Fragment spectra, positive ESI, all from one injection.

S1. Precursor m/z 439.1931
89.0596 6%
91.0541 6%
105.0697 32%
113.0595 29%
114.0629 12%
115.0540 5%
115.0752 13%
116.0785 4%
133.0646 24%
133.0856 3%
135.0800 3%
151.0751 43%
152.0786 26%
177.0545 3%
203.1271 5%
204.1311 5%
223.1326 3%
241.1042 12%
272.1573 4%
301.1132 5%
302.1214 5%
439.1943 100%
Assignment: Ion C20H32NaO9+, likely [M+Na]+ of C20H32O9; structure open. This ion alone may not settle the call. (p = 0.89). RT = 211 s.
Peaks:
- 89.0596 C4H9O2+
- 91.0541 C7H7+
- 105.0697 C8H9+
- 113.0595 C6H9O2+
- 115.0540 C9H7+
- 115.0752 C6H11O2+
- 133.0646 C9H9O+
- 133.0856 C6H13O3+
- 135.0800 C9H11O+
- 151.0751 C9H11O2+
- 177.0545 C10H9O3+
- 203.1271 C10H19O4+
- 223.1326 C13H19O3+
- 241.1042 C10H18NaO5+ (C10H14O4 lost)
- 439.1943 precursor

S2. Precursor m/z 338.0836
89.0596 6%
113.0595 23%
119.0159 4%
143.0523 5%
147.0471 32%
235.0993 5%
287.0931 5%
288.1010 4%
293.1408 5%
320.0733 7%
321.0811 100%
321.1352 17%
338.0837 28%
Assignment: Ion formula probably C19H16NO3S+. (p = 0.51). RT = 219 s.
Peaks:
- 113.0595 C6H9O2+
- 119.0159 C4H7O2S+
- 288.1010 C19H14NO2+ (H2OS lost)
- 320.0733 C19H14NO2S+ (H2O lost)
- 321.0811 C19H15NO2S+•
- 338.0837 precursor

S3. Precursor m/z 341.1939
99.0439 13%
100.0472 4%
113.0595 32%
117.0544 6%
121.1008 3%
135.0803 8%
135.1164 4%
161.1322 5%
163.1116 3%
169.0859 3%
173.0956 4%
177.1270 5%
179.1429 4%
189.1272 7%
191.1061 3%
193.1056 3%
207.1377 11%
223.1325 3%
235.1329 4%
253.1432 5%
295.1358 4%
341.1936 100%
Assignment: Ion C16H30NaO6+, likely [M+Na]+ of C16H30O6; structure open. Likely class: Fatty Acyls. This ion alone may not settle the call. (p = 0.85). RT = 208 s.
Peaks:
- 99.0439 C5H7O2+
- 113.0595 C6H9O2+
- 117.0544 C5H9O3+
- 121.1008 C9H13+
- 135.0803 C9H11O+
- 135.1164 C10H15+
- 161.1322 C12H17+ (C4H13NaO6 lost)
- 163.1116 C11H15O+ (C5H15NaO5 lost)
- 169.0859 C9H13O3+ (C7H17NaO3 lost)
- 173.0956 C12H13O+ (C4H17NaO5 lost)
- 177.1270 C12H17O+ (C4H13NaO5 lost)
- 179.1429 C12H19O+ (C4H11NaO5 lost)
- 189.1272 C13H17O+ (C3H13NaO5 lost)
- 207.1377 C13H19O2+ (C3H11NaO4 lost)
- 223.1325 C13H19O3+ (C3H11NaO3 lost)
- 235.1329 C14H19O3+ (C2H11NaO3 lost)
- 253.1432 C14H21O4+ (C2H9NaO2 lost)
- 341.1936 precursor

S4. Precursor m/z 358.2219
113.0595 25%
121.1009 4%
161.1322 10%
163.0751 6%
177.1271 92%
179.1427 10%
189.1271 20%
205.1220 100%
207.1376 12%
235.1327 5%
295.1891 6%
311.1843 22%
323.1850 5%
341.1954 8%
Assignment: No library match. Candidate ion formulas, none certain: C18H32NO6+, score 0.76. The first would be C18H28O6 as [M+NH4]+. If C18H32NO6+: fragment formulas: 341.1954 C18H29O6+, 323.1850 C18H27O5+, 311.1843 C17H27O5+, 295.1891 C17H27O4+, 207.1376 C13H19O2+, 189.1271 C13H17O+, 179.1427 C12H19O+, 177.1271 C12H17O+, 163.0751 C10H11O2+, 161.1322 C12H17+, 121.1009 C9H13+, 113.0595 C6H9O2+. RT = 211 s

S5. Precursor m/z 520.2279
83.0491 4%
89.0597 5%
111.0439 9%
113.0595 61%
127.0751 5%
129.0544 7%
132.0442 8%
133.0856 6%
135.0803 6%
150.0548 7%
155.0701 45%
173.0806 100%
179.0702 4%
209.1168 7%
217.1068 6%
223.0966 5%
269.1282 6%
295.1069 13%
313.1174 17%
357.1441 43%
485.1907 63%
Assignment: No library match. Candidate ion formulas, none certain: C25H34N3O9+, score 0.23. Losses from the precursor: H2O + NH3 to 485.1907. Small ions: 155.0701 C8H11O3+, 135.0803 C9H11O+, 133.0856 C6H13O3+, 129.0544 C6H9O3+, 113.0595 C6H9O2+, 111.0439 C6H7O2+, 89.0597 C4H9O2+. RT = 214 s

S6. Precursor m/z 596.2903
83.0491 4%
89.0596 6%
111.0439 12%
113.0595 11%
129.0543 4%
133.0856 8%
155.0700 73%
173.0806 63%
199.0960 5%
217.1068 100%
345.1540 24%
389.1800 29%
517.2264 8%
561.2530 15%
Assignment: Ion C26H46NO14+, likely [M+NH4]+ of C26H42O14; structure open. Likely class: Carboxylic acids and derivatives. (p = 0.89). RT = 207 s.
Possible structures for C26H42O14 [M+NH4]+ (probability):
- O=C(O)CCCCC(=O)OCCOCCOC(=O)CCCCC(=O)OCCOCCOC(=O)CCCCC(=O)O (in silico) (0.19)
- not listed (0.81)
Peaks:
- 83.0491 C5H7O+
- 89.0596 C4H9O2+
- 111.0439 C6H7O2+
- 113.0595 C6H9O2+
- 129.0543 C6H9O3+
- 133.0856 C6H13O3+
- 155.0700 C8H11O3+
- 173.0806 C8H13O4+
- 199.0960 C10H15O4+
- 217.1068 C10H17O5+
- 345.1540 C16H25O8+
- 389.1800 C18H29O9+
- 517.2264 C24H37O12+ (C2H9NO2 lost)
- 561.2530 C26H41O13+ (H2O + NH3 lost)

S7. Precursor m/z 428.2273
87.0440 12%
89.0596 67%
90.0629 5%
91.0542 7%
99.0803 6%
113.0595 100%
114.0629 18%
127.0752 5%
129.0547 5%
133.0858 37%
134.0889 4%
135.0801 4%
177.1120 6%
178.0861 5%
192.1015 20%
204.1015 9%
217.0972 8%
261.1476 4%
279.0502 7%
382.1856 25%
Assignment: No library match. Candidate ion formulas, none certain: C21H34NO8+, score 0.73. The first would be C21H30O8 as [M+NH4]+. If C21H34NO8+: assigned ions: 382.1856 C19H28NO7+, 261.1476 C16H21O3+, 204.1015 C12H14NO2+, 192.1015 C11H14NO2+, 178.0861 C10H12NO2+, 177.1120 C8H17O4+, 135.0801 C9H11O+, 133.0858 C6H13O3+, 129.0547 C6H9O3+, 127.0752 C7H11O2+, 113.0595 C6H9O2+, 99.0803 C6H11O+, 91.0542 C7H7+, 89.0596 C4H9O2+, 87.0440 C4H7O2+. Losses from the precursor: C2H6O to 382.1856. RT = 215 s

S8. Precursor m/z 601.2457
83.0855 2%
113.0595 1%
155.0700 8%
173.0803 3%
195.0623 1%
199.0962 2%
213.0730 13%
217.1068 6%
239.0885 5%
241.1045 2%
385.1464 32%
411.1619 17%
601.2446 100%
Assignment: Ion C26H42NaO14+, likely [M+Na]+ of C26H42O14; structure open. (p = 0.81). RT = 206 s.
Peaks:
- 83.0855 C6H11+
- 113.0595 C6H9O2+
- 155.0700 C8H11O3+
- 173.0803 C8H13O4+
- 195.0623 C8H12NaO4+
- 199.0962 C10H15O4+
- 213.0730 C8H14NaO5+
- 217.1068 C10H17O5+
- 239.0885 C10H16NaO5+
- 241.1045 C10H18NaO5+
- 385.1464 C16H26NaO9+
- 411.1619 C18H28NaO9+ (C8H14O5 lost)
- 601.2446 precursor

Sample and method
Organism or sample type: Homo sapiens
Mass spectrometer: Q Exactive
Study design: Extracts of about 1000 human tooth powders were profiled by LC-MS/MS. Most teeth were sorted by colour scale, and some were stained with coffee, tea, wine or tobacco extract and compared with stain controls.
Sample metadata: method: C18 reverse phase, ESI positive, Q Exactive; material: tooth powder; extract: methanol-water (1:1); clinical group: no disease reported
Title: phase2 1000 teeth
